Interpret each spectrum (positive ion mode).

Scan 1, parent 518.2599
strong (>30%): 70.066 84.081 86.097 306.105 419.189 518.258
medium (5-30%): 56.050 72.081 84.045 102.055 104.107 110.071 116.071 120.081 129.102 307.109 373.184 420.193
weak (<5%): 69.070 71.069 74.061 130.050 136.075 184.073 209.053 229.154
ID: C23H37N5NaO7+; most likely C23H37N5O7 as [M+Na]+. No structure assigned. (p = 0.70). RT 137 s.

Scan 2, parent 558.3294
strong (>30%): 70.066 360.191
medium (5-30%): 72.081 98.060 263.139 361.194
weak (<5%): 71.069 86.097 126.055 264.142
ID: Likely CC(C)C(N)C(=O)NC(C(=O)N1CCCC1C(=O)N1CCCC1C(=O)NC(Cc1ccccc1)C(=O)O)C(C)C or a close isomer (C29H43N5O6, [M+H]+). Likely class: Polypeptides. (p = 0.77). RT 138 s.
Structure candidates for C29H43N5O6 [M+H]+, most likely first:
  CC(C)C(N)C(=O)NC(C(=O)N1CCCC1C(=O)N1CCCC1C(=O)NC(Cc1ccccc1)C(=O)O)C(C)C 77%
  none of these 23%

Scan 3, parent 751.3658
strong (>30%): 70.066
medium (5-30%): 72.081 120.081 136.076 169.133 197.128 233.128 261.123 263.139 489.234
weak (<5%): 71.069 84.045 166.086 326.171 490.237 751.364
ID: Tentatively CC(C)C(NC(=O)C1CCCN1C(=O)C(N)Cc1ccc(O)cc1)C(=O)NC(CCC(=O)O)C(=O)N1CCCC1C(=O)NC(Cc1ccccc1)C(=O)O or a related isomer (C38H50N6O10, [M+H]+). (p = 0.62). RT 138 s.
Structure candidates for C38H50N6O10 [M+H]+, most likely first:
  CC(C)C(NC(=O)C1CCCN1C(=O)C(N)Cc1ccc(O)cc1)C(=O)NC(CCC(=O)O)C(=O)N1CCCC1C(=O)NC(Cc1ccccc1)C(=O)O 62%
  none of these 38%

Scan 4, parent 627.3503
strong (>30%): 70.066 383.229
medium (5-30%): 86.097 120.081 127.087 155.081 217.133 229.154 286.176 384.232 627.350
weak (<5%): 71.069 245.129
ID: Likely Isoleucine, L-prolyl-phenylalanyl-prolylglycyl-prolyl-, CCC(C)C(NC(=O)C1CCCN1C(=O)CNC(=O)C1CCCN1C(=O)C(Cc1ccccc1)NC(=O)C1CCCN1)C(=O)O or a close isomer (C32H46N6O7, [M+H]+). Likely class: Polypeptides. (p = 0.73). RT 139 s.
Structure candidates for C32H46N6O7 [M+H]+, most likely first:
  Isoleucine, L-prolyl-phenylalanyl-prolylglycyl-prolyl-, CCC(C)C(NC(=O)C1CCCN1C(=O)CNC(=O)C1CCCN1C(=O)C(Cc1ccccc1)NC(=O)C1CCCN1)C(=O)O 73%
  none of these 27%

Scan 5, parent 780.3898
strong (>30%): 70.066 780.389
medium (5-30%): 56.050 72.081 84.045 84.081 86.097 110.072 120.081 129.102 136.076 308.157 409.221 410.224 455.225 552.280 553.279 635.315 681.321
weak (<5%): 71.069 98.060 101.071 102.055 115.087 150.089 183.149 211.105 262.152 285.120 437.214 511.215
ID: C37H55N7NaO10+; most likely C37H55N7O10 as [M+Na]+. No structure assigned. (p = 0.87). RT 140 s.

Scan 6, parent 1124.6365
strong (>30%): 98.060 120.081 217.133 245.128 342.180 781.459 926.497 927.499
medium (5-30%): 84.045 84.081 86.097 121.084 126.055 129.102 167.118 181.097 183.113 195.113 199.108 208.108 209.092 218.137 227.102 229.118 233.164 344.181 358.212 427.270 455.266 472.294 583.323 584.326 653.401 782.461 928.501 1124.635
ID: Small ions: 120.081 C8H10N+, 98.060 C5H8NO+, 86.097 C5H12N+. No confident formula. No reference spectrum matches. RT 143 s.

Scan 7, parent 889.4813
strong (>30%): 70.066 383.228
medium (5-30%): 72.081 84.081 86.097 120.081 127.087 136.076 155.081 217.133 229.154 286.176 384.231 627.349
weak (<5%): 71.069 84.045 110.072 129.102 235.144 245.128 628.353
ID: Tentatively CCC(C)C(NC(=O)C1CCCN1C(=O)CNC(=O)C1CCCN1C(=O)C(Cc1ccccc1)NC(=O)C1CCCN1C(=O)C(Cc1ccc(O)cc1)NC(=O)C(N)C(C)C)C(=O)O or a related isomer (C46H64N8O10, [M+H]+). Likely class: Carboxylic acids and derivatives. (p = 0.52). RT 144 s.
Structure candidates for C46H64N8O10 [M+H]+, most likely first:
  CCC(C)C(NC(=O)C1CCCN1C(=O)CNC(=O)C1CCCN1C(=O)C(Cc1ccccc1)NC(=O)C1CCCN1C(=O)C(Cc1ccc(O)cc1)NC(=O)C(N)C(C)C)C(=O)O 23%
  CCC(C)C(NC(=O)C1CCCN1C(=O)CNC(=O)C1CCCN1C(=O)C(Cc1ccccc1)NC(=O)C1CCCN1C(=O)C(NC(=O)C(N)Cc1ccc(O)cc1)C(C)C)C(=O)O (in silico) 3%
  none of these 74%

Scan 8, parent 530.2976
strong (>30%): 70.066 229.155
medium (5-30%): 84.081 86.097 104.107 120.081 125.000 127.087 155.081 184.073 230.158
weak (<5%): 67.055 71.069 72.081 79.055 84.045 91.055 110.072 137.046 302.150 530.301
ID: Tentatively CCC(C)C(NC(=O)C1CCCN1C(=O)CNC(=O)C1CCCN1C(=O)C(N)Cc1ccccc1)C(=O)O or a related isomer (C27H39N5O6, [M+H]+). Likely class: Polypeptides. (p = 0.52). RT 150 s.
Structure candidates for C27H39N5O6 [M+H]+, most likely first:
  CCC(C)C(NC(=O)C1CCCN1C(=O)CNC(=O)C1CCCN1C(=O)C(N)Cc1ccccc1)C(=O)O 40%
  CC(C)CC(NC(=O)C1CCCN1C(=O)CNC(=O)C1CCCN1C(=O)C(N)Cc1ccccc1)C(=O)O (in silico) 4%
  none of these 56%

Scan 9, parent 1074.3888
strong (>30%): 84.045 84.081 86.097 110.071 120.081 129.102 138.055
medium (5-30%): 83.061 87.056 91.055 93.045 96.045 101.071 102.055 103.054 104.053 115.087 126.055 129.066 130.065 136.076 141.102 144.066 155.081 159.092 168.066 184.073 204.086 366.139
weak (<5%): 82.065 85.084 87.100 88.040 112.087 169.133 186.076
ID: Small ions: 120.081 C8H10N+, 86.097 C5H12N+, 84.081 C5H10N+. No confident formula. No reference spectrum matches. RT 352 s.

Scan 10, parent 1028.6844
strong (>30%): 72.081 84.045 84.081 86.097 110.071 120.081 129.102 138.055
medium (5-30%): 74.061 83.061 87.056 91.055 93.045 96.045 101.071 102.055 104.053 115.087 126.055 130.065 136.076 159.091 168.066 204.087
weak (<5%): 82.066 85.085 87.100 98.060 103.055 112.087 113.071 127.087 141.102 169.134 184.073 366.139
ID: Small ions: 120.081 C8H10N+, 86.097 C5H12N+, 84.081 C5H10N+. No confident formula. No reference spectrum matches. RT 356 s.

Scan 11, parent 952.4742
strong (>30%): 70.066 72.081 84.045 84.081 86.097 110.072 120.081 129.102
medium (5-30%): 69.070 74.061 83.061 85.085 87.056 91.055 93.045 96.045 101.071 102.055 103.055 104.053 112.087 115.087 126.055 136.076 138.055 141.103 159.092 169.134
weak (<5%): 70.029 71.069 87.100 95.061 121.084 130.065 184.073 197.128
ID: Small ions: 86.097 C5H12N+, 84.081 C5H10N+, 70.066 C4H8N+. No confident formula. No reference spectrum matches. RT 356 s.

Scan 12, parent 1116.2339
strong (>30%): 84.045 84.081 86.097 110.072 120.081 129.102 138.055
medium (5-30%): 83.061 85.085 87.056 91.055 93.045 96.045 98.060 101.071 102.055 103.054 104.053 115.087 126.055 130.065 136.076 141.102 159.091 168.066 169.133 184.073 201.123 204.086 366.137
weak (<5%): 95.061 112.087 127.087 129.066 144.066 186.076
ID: Small ions: 120.081 C8H10N+, 86.097 C5H12N+, 84.081 C5H10N+. No confident formula. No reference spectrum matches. RT 356 s.

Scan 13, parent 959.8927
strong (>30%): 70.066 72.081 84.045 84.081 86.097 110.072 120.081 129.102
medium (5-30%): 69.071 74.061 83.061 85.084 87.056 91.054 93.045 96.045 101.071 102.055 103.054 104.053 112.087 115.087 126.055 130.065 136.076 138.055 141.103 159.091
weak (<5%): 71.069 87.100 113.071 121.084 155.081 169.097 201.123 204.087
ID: Small ions: 86.097 C5H12N+, 84.081 C5H10N+, 70.066 C4H8N+. No confident formula. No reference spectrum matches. RT 357 s.

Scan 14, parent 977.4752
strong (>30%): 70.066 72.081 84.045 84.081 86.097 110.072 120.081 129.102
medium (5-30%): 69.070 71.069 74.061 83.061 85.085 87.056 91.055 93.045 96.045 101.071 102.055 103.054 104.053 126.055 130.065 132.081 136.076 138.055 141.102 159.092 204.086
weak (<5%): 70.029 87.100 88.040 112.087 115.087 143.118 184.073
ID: Small ions: 86.097 C5H12N+, 84.081 C5H10N+, 70.066 C4H8N+. No confident formula. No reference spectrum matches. RT 358 s.

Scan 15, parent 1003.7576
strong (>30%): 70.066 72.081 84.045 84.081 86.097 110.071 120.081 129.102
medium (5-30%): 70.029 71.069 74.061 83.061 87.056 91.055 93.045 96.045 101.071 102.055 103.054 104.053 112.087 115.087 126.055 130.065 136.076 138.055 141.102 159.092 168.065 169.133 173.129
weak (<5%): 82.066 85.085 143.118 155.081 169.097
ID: Small ions: 86.097 C5H12N+, 84.081 C5H10N+, 70.066 C4H8N+. No confident formula. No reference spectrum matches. RT 358 s.

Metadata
Sample origin: Mus musculus
Acquired on: Q Exactive
This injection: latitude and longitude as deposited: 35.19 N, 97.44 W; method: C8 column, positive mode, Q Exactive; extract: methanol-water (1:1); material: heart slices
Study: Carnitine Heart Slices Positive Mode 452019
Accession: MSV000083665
